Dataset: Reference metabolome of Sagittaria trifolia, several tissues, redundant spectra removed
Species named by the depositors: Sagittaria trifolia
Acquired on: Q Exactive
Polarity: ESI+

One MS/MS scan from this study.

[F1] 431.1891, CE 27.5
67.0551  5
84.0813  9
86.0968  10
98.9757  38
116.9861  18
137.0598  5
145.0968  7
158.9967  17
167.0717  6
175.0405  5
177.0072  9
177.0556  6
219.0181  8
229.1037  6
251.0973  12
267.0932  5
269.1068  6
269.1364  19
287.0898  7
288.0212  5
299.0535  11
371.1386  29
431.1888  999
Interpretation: Mass differences fit C6H10O5 to 269.1364. Low-mass fragments fit 86.0968 C5H12N+, 84.0813 C5H10N+.
